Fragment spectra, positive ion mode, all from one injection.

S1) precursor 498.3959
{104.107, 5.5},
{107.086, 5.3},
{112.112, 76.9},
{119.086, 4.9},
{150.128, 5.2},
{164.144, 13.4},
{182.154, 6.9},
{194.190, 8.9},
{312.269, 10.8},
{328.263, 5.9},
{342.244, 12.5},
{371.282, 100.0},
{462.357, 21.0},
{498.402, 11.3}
Candidate ion formulas, none certain: C32H52NO3+ 0.36. Fragments with one fitting formula: 164.144 C11H18N+, 150.128 C10H16N+, 112.112 C7H14N+, 107.086 C8H11+, 104.107 C5H14NO+. Retention time: 511 s.

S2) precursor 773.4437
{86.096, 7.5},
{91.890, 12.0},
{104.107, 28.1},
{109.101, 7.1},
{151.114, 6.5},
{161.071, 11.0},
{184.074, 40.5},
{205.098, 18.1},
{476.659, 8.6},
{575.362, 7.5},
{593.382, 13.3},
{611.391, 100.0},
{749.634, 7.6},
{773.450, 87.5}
Mass differences fit C6H10O5 to 611.391, C6H12O6 to 593.382. Fragments with one fitting formula: 109.101 C8H13+, 104.107 C5H14NO+, 86.096 C5H12N+. Often a marker: 104.107 (choline); isomers are possible. Retention time: 514 s.

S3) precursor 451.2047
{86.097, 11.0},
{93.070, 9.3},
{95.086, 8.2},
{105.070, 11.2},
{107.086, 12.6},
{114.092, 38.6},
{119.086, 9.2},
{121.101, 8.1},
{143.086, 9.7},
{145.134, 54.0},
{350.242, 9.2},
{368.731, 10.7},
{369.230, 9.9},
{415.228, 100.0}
Mass differences fit HCl to 415.228. Fragments with one fitting formula: 145.134 C7H17N2O+, 143.086 C11H11+, 121.101 C9H13+, 119.086 C9H11+, 114.092 C6H12NO+, 107.086 C8H11+, 105.070 C8H9+, 95.086 C7H11+, 93.070 C7H9+, 86.097 C5H12N+. Retention time: 522 s.

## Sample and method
Source given for the study: Ocean Environmental Samples
Mass spectrometer: Q Exactive
Method: Q Exactive LC-MS
Dataset: 220420 PlumesBlooms EnvMetabOrbi
Keywords: Ocean
Repository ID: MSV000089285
